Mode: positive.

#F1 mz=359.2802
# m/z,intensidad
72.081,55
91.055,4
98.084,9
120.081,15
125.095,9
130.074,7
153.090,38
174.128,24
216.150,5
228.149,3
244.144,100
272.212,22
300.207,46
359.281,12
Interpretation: Mass differences fit C3H9N to 300.207. By mass alone: 174.128 C12H16N+, 120.081 C8H10N+, 72.081 C4H10N+. Possible markers: 120.081 (phenylalanine immonium). CE 27.5.

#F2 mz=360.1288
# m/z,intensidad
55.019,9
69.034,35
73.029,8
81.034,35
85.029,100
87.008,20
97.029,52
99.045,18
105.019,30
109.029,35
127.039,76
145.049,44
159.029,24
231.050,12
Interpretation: [M+NH4]+ of C15H18O9; probably O=C(O)CC(=O)OCC1OC(Oc2ccccc2)C(O)C(O)C1O or a near isomer. CE 27.5.
Peak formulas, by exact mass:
- 55.019 = C3H3O+
- 69.034 = C4H5O+
- 73.029 = C3H5O2+
- 81.034 = C5H5O+
- 85.029 = C4H5O2+
- 87.008 = C3H3O3+
- 97.029 = C5H5O2+
- 99.045 = C5H7O2+
- 105.019 = C3H5O4+
- 109.029 = C6H5O2+
- 127.039 = C6H7O3+
- 145.049 = C6H9O4+
- 159.029 = C6H7O5+
- 231.050 = C9H11O7+
Chance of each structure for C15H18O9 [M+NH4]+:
- O=C(O)CC(=O)OCC1OC(Oc2ccccc2)C(O)C(O)C1O, p=0.70
- not listed, p=0.30

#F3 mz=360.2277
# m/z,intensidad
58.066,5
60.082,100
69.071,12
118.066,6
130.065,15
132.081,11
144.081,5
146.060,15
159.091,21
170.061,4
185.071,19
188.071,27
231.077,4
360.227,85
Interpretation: Likely formula C20H30N3O3 ([M]+, ion C20H30N3O3+). Likely class: Carboxylic acids and derivatives. CE 27.5.
Peak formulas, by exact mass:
- 58.066 = C3H8N+
- 60.082 = C3H10N+
- 69.071 = C5H9+
- 118.066 = C8H8N+
- 130.065 = C9H8N+
- 132.081 = C9H10N+
- 144.081 = C10H10N+
- 146.060 = C9H8NO+
- 159.091 = C10H11N2+
- 170.061 = C11H8NO+
- 185.071 = C11H9N2O+
- 188.071 = C11H10NO2+
- 360.227 = C20H30N3O3+ (precursor)

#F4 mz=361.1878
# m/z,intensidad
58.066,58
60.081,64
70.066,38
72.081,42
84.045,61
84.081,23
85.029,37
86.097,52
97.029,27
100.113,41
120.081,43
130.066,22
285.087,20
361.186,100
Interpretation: By mass alone: 130.066 C9H8N+, 120.081 C8H10N+, 100.113 C6H14N+, 97.029 C5H5O2+, 86.097 C5H12N+, 85.029 C4H5O2+, 84.081 C5H10N+, 84.045 C4H6NO+, 70.066 C4H8N+. Possible markers: 130.066 (indole methylene), 120.081 (phenylalanine immonium), 86.097 (leucine or isoleucine immonium). CE 27.5.

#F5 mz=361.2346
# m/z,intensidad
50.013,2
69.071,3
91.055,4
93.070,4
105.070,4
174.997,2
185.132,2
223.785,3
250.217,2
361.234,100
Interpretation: Ion formula probably C20H34NaO4+. CE 27.5.
Peak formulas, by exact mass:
- 69.071 = C5H9+
- 91.055 = C7H7+
- 93.070 = C7H9+
- 105.070 = C8H9+
- 361.234 = C20H34NaO4+ (precursor)
Chance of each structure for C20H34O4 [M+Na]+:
- 12-(2-methylprop-2-enoyloxy)dodecyl 2-methylprop-2-enoate, C=C(C)C(=O)OCCCCCCCCCCCCOC(=O)C(=C)C, p=0.14
- not listed, p=0.86

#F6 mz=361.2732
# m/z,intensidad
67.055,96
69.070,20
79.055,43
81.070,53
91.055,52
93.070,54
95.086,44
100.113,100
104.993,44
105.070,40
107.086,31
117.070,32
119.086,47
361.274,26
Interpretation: Ion formula C23H37O3+; adduct and structure open. CE 27.5.
Peak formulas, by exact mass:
- 67.055 = C5H7+
- 69.070 = C5H9+
- 79.055 = C6H7+
- 81.070 = C6H9+
- 91.055 = C7H7+
- 93.070 = C7H9+
- 95.086 = C7H11+
- 105.070 = C8H9+
- 107.086 = C8H11+
- 117.070 = C9H9+
- 119.086 = C9H11+
- 361.274 = C23H37O3+ (precursor)

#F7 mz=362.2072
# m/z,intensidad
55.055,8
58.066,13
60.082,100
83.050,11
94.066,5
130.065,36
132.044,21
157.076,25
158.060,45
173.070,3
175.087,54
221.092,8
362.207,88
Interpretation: Ion formula probably C19H28N3O4+. CE 27.5.
Peak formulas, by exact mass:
- 55.055 = C4H7+
- 58.066 = C3H8N+
- 60.082 = C3H10N+
- 83.050 = C5H7O+
- 94.066 = C6H8N+
- 130.065 = C9H8N+
- 132.044 = C8H6NO+
- 157.076 = C10H9N2+
- 158.060 = C10H8NO+
- 175.087 = C10H11N2O+
- 221.092 = C11H13N2O3+
- 362.207 = C19H28N3O4+ (precursor)

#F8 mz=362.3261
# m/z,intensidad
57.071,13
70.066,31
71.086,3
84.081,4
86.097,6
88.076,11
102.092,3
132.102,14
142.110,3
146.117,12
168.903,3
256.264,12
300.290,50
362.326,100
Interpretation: Tentatively CCCCCCCCCCCCN(CCOCCO)CCOCCO or a related isomer (C20H43NO4, [M+H]+). CE 27.5.
Peak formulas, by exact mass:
- 57.071 = C4H9+
- 70.066 = C4H8N+
- 71.086 = C5H11+
- 84.081 = C5H10N+
- 86.097 = C5H12N+
- 88.076 = C4H10NO+
- 102.092 = C5H12NO+
- 132.102 = C6H14NO2+
- 146.117 = C7H16NO2+
- 256.264 = C16H34NO+
- 300.290 = C18H38NO2+ (C2H6O2 lost)
- 362.326 = C20H44NO4+ (precursor)
Chance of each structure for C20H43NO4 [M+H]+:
- CCCCCCCCCCCCN(CCOCCO)CCOCCO, p=0.64
- not listed, p=0.36

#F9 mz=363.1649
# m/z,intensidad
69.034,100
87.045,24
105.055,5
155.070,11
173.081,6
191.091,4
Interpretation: Likely CC(O)CC(=O)OC(C)CC(=O)OC(C)CC(=O)OC(C)CC(=O)O (C16H26O9, [M+H]+). CE 27.5.
Peak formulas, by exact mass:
- 69.034 = C4H5O+
- 87.045 = C4H7O2+
- 105.055 = C4H9O3+
- 155.070 = C8H11O3+
- 173.081 = C8H13O4+
Chance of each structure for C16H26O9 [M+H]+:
- CC(O)CC(=O)OC(C)CC(=O)OC(C)CC(=O)OC(C)CC(=O)O, p=0.72
- not listed, p=0.28

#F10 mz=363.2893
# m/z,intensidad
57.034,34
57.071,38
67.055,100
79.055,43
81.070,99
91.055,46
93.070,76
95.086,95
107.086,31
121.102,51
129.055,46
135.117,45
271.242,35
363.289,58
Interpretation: Ion formula probably C23H39O3+. CE 27.5.
Peak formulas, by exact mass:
- 57.034 = C3H5O+
- 57.071 = C4H9+
- 67.055 = C5H7+
- 79.055 = C6H7+
- 81.070 = C6H9+
- 91.055 = C7H7+
- 93.070 = C7H9+
- 95.086 = C7H11+
- 107.086 = C8H11+
- 121.102 = C9H13+
- 129.055 = C6H9O3+
- 135.117 = C10H15+
- 271.242 = C20H31+ (C3H8O3 lost)
- 363.289 = C23H39O3+ (precursor)

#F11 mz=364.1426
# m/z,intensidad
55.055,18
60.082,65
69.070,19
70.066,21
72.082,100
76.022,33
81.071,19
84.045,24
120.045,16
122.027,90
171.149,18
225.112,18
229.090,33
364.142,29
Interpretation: By mass alone: 171.149 C9H19N2O+, 84.045 C4H6NO+, 69.070 C5H9+. Possible markers: 84.045 (glutamate or glutamine fragment). CE 27.5.

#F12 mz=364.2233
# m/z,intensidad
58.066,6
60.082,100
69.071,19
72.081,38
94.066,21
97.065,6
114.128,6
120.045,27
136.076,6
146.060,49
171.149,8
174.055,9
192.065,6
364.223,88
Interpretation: Ion formula probably C19H30N3O4+. CE 27.5.
Peak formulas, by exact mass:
- 58.066 = C3H8N+
- 60.082 = C3H10N+
- 69.071 = C5H9+
- 72.081 = C4H10N+
- 94.066 = C6H8N+
- 97.065 = C6H9O+
- 114.128 = C7H16N+
- 120.045 = C7H6NO+
- 136.076 = C8H10NO+
- 146.060 = C9H8NO+
- 171.149 = C9H19N2O+
- 174.055 = C10H8NO2+
- 192.065 = C10H10NO3+
- 364.223 = C19H30N3O4+ (precursor)
Chance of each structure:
- Val-Val-Phe, CC(C)C(N)C(=O)NC(C(=O)NC(Cc1ccccc1)C(=O)O)C(C)C as [M+H]+, p=0.07
- CC(Oc1ccc(C#N)cc1)C(=O)OC(C)C(=O)N(C(C)C)C(C)C as [M+NH4]+, p=0.04
- not listed, p=0.89

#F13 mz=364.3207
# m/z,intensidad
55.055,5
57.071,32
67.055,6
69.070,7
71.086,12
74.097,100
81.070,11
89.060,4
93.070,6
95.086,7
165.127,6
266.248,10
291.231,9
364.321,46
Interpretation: A weak lead: FA 19:3;O amide of isobutylamine, C23H41NO2, [M+H]+. CE 27.5.
Peak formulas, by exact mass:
- 55.055 = C4H7+
- 57.071 = C4H9+
- 67.055 = C5H7+
- 69.070 = C5H9+
- 71.086 = C5H11+
- 74.097 = C4H12N+
- 81.070 = C6H9+
- 93.070 = C7H9+
- 95.086 = C7H11+
- 165.127 = C11H17O+
- 266.248 = C17H32NO+ (C6H10O lost)
- 364.321 = C23H42NO2+ (precursor)

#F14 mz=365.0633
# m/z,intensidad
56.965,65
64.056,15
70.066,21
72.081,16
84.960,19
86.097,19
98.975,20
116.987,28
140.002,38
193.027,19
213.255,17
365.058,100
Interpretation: By mass alone: 86.097 C5H12N+, 72.081 C4H10N+, 70.066 C4H8N+. Possible markers: 86.097 (leucine or isoleucine immonium), 70.066 (proline immonium). CE 27.5.

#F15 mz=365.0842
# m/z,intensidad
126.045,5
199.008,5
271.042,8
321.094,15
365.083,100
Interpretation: [M+Na]+ of C15H18O9; probably O=C(O)CC(=O)OCC1OC(Oc2ccccc2)C(O)C(O)C1O or a near isomer. CE 27.5.
Peak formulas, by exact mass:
- 199.008 = C4H7O9+
- 271.042 = C9H12NaO8+ (C6H6O lost)
- 321.094 = C14H18NaO7+ (CO2 lost)
- 365.083 = C15H18NaO9+ (precursor)
Chance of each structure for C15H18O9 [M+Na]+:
- O=C(O)CC(=O)OCC1OC(Oc2ccccc2)C(O)C(O)C1O, p=0.70
- not listed, p=0.30

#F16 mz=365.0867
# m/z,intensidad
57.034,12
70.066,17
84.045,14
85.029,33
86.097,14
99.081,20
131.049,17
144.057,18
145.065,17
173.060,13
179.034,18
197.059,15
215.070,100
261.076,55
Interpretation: By mass alone: 99.081 C6H11O+, 86.097 C5H12N+, 85.029 C4H5O2+, 84.045 C4H6NO+, 70.066 C4H8N+. Possible markers: 70.066 (proline immonium). CE 27.5.

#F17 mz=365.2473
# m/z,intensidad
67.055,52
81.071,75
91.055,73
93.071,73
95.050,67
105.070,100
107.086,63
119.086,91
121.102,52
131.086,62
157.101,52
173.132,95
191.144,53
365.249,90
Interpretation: By mass alone: 157.101 C12H13+, 131.086 C10H11+, 121.102 C9H13+, 119.086 C9H11+, 105.070 C8H9+. CE 27.5.

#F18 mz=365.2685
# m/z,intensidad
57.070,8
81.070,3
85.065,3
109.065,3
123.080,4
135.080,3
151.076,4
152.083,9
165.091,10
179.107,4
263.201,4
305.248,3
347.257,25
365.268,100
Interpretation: Likely formula C22H36O4 ([M+H]+, ion C22H37O4+). CE 27.5.
Peak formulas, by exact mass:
- 57.070 = C4H9+
- 81.070 = C6H9+
- 85.065 = C5H9O+
- 109.065 = C7H9O+
- 123.080 = C8H11O+
- 135.080 = C9H11O+
- 151.076 = C9H11O2+
- 152.083 = C9H12O2+•
- 165.091 = C10H13O2+
- 179.107 = C11H15O2+
- 263.201 = C17H27O2+
- 305.248 = C20H33O2+ (C2H4O2 lost)
- 365.268 = C22H37O4+ (precursor)

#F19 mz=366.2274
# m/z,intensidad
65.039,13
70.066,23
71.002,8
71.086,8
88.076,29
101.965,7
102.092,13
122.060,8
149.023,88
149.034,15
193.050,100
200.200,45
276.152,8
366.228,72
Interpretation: Likely formula C20H31NO5 ([M+H]+, ion C20H32NO5+). CE 27.5.
Peak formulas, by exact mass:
- 65.039 = C5H5+
- 70.066 = C4H8N+
- 71.086 = C5H11+
- 88.076 = C4H10NO+
- 102.092 = C5H12NO+
- 122.060 = C7H8NO+
- 149.023 = C8H5O3+
- 193.050 = C10H9O4+
- 200.200 = C12H26NO+
- 366.228 = C20H32NO5+ (precursor)

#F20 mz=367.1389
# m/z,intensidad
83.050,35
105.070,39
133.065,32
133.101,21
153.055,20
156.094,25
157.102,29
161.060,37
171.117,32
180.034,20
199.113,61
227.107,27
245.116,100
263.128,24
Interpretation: By mass alone: 171.117 C13H15+, 157.102 C12H13+, 153.055 C8H9O3+, 133.101 C10H13+, 105.070 C8H9+. CE 27.5.

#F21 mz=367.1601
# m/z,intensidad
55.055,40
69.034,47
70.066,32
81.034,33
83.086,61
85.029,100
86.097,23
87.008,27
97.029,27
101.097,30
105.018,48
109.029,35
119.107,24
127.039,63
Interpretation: By mass alone: 127.039 C6H7O3+, 119.107 C6H15O2+, 109.029 C6H5O2+, 105.018 C3H5O4+, 101.097 C6H13O+, 97.029 C5H5O2+, 87.008 C3H3O3+, 86.097 C5H12N+, 85.029 C4H5O2+, 83.086 C6H11+, 81.034 C5H5O+, 70.066 C4H8N+. Possible markers: 86.097 (leucine or isoleucine immonium), 70.066 (proline immonium). CE 27.5.

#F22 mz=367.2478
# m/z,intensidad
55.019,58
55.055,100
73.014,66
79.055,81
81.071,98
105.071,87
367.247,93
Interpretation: Likely formula C21H34O5 ([M+H]+, ion C21H35O5+). CE 27.5.
Peak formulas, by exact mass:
- 55.019 = C3H3O+
- 55.055 = C4H7+
- 79.055 = C6H7+
- 81.071 = C6H9+
- 105.071 = C8H9+
- 367.247 = C21H35O5+ (precursor)
Chance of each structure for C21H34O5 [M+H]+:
- Arbaprostil, CCCCCC(C)(O)C=CC1C(O)CC(=O)C1CC=CCCCC(=O)O, p=0.11
- not listed, p=0.89

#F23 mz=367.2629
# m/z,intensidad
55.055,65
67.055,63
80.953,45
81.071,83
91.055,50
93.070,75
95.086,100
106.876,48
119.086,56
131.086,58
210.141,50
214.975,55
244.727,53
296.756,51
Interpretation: Ion formula probably C25H35O2+. CE 27.5.
Peak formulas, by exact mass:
- 55.055 = C4H7+
- 67.055 = C5H7+
- 81.071 = C6H9+
- 91.055 = C7H7+
- 93.070 = C7H9+
- 95.086 = C7H11+
- 119.086 = C9H11+
- 131.086 = C10H11+
- 210.141 = C16H18+•

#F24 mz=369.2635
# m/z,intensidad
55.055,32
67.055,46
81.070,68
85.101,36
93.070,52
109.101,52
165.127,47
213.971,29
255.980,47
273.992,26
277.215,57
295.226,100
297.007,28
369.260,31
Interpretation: Ion formula C21H37O5+; adduct and structure open. CE 27.5.
Peak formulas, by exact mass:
- 55.055 = C4H7+
- 67.055 = C5H7+
- 81.070 = C6H9+
- 85.101 = C6H13+
- 93.070 = C7H9+
- 109.101 = C8H13+
- 165.127 = C11H17O+
- 369.260 = C21H37O5+ (precursor)

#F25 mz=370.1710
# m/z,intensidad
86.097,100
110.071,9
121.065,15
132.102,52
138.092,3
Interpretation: Ion formula probably C14H28NO10+. The call may need more than this one scan. CE 27.5.
Peak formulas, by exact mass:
- 121.065 = C8H9O+

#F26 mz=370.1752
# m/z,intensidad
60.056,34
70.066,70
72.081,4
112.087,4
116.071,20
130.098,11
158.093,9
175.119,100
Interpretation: By mass alone: 158.093 C6H12N3O2+, 130.098 C5H12N3O+, 116.071 C5H10NO2+, 70.066 C4H8N+. Possible markers: 70.066 (proline immonium). CE 27.5.

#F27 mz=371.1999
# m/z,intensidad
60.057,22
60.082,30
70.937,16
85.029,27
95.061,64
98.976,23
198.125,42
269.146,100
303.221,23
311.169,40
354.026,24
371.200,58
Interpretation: By mass alone: 95.061 C5H7N2+, 85.029 C4H5O2+. Possible markers: 85.029 (the acylcarnitine marker). CE 27.5.

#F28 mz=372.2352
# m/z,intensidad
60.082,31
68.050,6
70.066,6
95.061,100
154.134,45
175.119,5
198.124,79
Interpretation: By mass alone: 95.061 C5H7N2+, 70.066 C4H8N+, 68.050 C4H6N+. CE 27.5.

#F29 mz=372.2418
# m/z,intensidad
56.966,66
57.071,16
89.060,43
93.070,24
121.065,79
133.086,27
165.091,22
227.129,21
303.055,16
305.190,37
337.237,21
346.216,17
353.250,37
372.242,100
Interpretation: By mass alone: 121.065 C8H9O+, 93.070 C7H9+, 89.060 C4H9O2+. Possible markers: 89.060 (polyethylene glycol unit). CE 27.5.

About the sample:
Source given for the study: Physcomitrium patens
Mass spectrometer: Q Exactive
Title: Reference metabolome of Physcomitrium patens, several tissues, redundant spectra removed
